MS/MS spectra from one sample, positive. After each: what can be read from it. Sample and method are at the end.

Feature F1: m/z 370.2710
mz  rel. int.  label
70.0656  94  C4H8N+
86.0964  43  C5H12N+
160.1325  55  C8H18NO2+
169.1344  65
174.1494  38
197.1287  201  C10H17N2O2+
211.1436  102  C11H19N2O2+
257.1860  216  C13H25N2O3+
271.2018  410  C14H27N2O3+
370.2708  1000  precursor
Likely formula C19H35N3O4 ([M+H]+, ion C19H36N3O4+). A better scan would help confirm this. Estimated probability 0.88. Observed at 4.1 min.

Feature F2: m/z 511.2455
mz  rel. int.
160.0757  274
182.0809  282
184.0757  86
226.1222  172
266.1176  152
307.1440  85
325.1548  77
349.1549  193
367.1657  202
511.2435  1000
Ranked ion formulas (unconfirmed): C28H35N2O7+ (score 0.17, explains 96%). Observed at 4.1 min.

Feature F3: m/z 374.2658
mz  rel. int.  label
86.0963  113  C5H12N+
132.1009  76  C6H14NO2+
160.1318  31
173.1279  176  C8H17N2O2+
174.1480  1000  C9H20NO2+
197.1178  30
201.1230  195  C9H17N2O3+
215.1013  37
287.2297  48
374.2631  40  precursor
Likely formula C18H35N3O5 ([M+H]+, ion C18H36N3O5+). A better scan would help confirm this. Estimated probability 0.81. Observed at 4.2 min.

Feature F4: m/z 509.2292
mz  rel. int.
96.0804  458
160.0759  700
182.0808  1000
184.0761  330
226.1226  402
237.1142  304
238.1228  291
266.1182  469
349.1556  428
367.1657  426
Fragments with one fitting formula: 96.0804 C6H10N+. Observed at 4.2 min.

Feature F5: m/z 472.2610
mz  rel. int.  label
42.0326  44
70.0644  150  C4H8N+
82.0646  76  C5H8N+
96.0677  44
110.0834  75
111.0910  568  C6H11N2+
367.2018  72  C22H27N2O3+
428.2325  62  C27H30N3O2+
454.2473  42  C29H32N3O2+
472.2597  1000  precursor
Tentative composition C29H34N3O3+. A better scan would help confirm this. Estimated probability 0.71. Observed at 4.2 min.
Candidates for C29H33N3O3 [M+H]+, with the chance of each: Cc1ccc(OCCN2CCN(CC(O)CON=C3c4ccccc4-c4ccccc43)CC2)cc1: 25% | something else: 75%

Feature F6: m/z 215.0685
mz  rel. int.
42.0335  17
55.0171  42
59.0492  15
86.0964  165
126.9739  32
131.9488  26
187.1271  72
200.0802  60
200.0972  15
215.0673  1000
Fragments with one fitting formula: 86.0964 C5H12N+, 59.0492 C3H7O+, 55.0171 C3H3O+, 42.0335 C2H4N+. Possible markers: 86.0964 (leucine or isoleucine immonium). Observed at 4.3 min.

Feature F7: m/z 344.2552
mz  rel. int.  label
86.0962  152  C5H12N+
132.1014  127  C6H14NO2+
143.1177  156  C7H15N2O+
144.1026  30
171.1129  112  C8H15N2O2+
174.1487  1000  C9H20NO2+
Tentative composition C17H34N3O4+. Estimated probability 0.51. Observed at 4.3 min.

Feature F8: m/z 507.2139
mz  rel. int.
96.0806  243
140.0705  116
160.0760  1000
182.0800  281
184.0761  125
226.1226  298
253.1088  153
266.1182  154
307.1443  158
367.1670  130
Fragments with one fitting formula: 140.0705 C7H10NO2+, 96.0806 C6H10N+. Ranked ion formulas (unconfirmed): C28H31N2O7+ (score 0.19, explains 92%). Observed at 4.4 min.

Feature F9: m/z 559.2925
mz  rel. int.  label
105.0691  1000  C8H9+
106.0645  358  C7H8N+
189.1027  328  C11H13N2O+
190.0880  335
206.1177  404  C12H16NO2+
265.1550  871  C14H21N2O3+
278.1175  590  C18H16NO2+
337.1540  861  C20H21N2O3+
454.2331  708  C25H32N3O5+
559.2933  688  precursor
Likely formula C32H38N4O5 ([M+H]+, ion C32H39N4O5+). Estimated probability 0.87. Observed at 4.4 min.
Candidates for C32H38N4O5 [M+H]+, with the chance of each: CC(C)C(NC(=O)CC(NC(=O)CC(NC(=O)CC(N)c1ccccc1)c1ccccc1)c1ccccc1)C(=O)O (in silico): 20% | something else: 80%

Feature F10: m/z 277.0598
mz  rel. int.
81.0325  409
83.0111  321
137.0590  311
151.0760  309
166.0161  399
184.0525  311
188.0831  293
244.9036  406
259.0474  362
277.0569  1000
Ion formula C14H10N2NaO3+; adduct and structure open. Another ion of the same compound would help confirm this. Observed at 4.4 min.

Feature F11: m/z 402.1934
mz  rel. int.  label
69.0693  711  C5H9+
106.0390  281  C5H4N3+
108.0553  1000  C5H6N3+
143.0723  259  C10H9N+•
144.0799  365  C10H10N+
145.0754  316  C9H9N2+
154.0647  393  C11H8N+
162.0296  246  C7H4N3O2+
163.0602  309  C7H7N4O+
171.0913  403  C11H11N2+
Tentative composition C23H24N5O2+. Estimated probability 0.70. Observed at 4.5 min.

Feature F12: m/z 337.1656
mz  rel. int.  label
75.0440  250  C3H7O2+
139.0385  968  C7H7O3+
147.0804  246  C10H11O+
167.0697  260  C9H11O3+
179.0711  228
196.1120  295
203.1068  558  C13H15O2+
231.1008  1000  C14H15O3+
261.1130  231
337.1631  978  precursor
Tentative composition C18H25O6+. Estimated probability 0.76. Observed at 4.5 min.
Candidates for C18H24O6 [M+H]+, with the chance of each: COc1cc(=O)oc(C=CC=CCCC2OCC(C)(O)C2O)c1C (in silico): 6% | COC(OC)C1(C)CC(=O)c2c(C)c(OC(C)=O)c(C)c(C)c2O1: 4% | something else: 90%

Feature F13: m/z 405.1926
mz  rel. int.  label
95.0473  200
125.0224  689  C6H5O3+
147.0801  470  C10H11O+
175.0739  196  C11H11O2+
203.0693  196  C12H11O3+
217.0856  785  C13H13O3+
245.0818  1000
285.1131  436
303.1234  383  C17H19O5+
405.1897  893  precursor
Likely formula C22H28O7 ([M+H]+, ion C22H29O7+). Estimated probability 0.95. Observed at 4.5 min.
Candidates for C22H28O7 [M+H]+, with the chance of each: Varioxiranol L, CCC1OC2OC(C=CC=CC=Cc3cc(OC)cc(=O)o3)C(O)C2(C)C1(C)O: 19% | CCC1OC2OC(C=CC=CC=Cc3oc(=O)cc(O)c3C)C(O)C2(C)C1(C)O (in silico): 6% | something else: 75%

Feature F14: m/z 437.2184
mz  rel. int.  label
159.1019  221  C8H15O3+
174.1497  76
261.1128  790  C15H17O4+
262.1142  108
299.1271  77
317.1387  1000  C18H21O5+
343.1543  233  C20H23O5+
383.1859  83  C23H27O5+
401.1977  127
419.2040  137  C23H31O7+
Likely formula C23H32O8 ([M+H]+, ion C23H33O8+). Estimated probability 0.76. Observed at 4.5 min.

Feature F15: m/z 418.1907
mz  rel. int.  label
41.0381  102  C3H5+
69.0691  300  C5H9+
108.0550  102  C5H6N3+
109.0630  207  C5H7N3+•
137.0230  195  C7H5O3+
163.0614  237  C7H7N4O+
191.0569  189  C10H9NO3+•
192.0640  1000
193.0719  179  C8H9N4O2+
350.1250  109  C18H16N5O3+
Likely C=CC(C)(C)C12CC3C(=O)NC(=Cc4c[nH]cn4)C(=O)N3C1N(C=O)c1ccccc12 (C23H23N5O3, [M+H]+). Likely class: Indoles and derivatives. Estimated probability 0.75. Observed at 4.6 min.
Candidates for C23H23N5O3 [M+H]+, with the chance of each: C=CC(C)(C)C12CC3C(=O)NC(=Cc4c[nH]cn4)C(=O)N3C1N(C=O)c1ccccc12: 75% | something else: 25%

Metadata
Listed for the study as a whole: Aspergillus parvulus, Aspergillus christenseniae, Talaromyces islandicus, Penicillium cf. griseofulvum
Mass spectrometer: 6545 Q-TOF LC/MS
Title: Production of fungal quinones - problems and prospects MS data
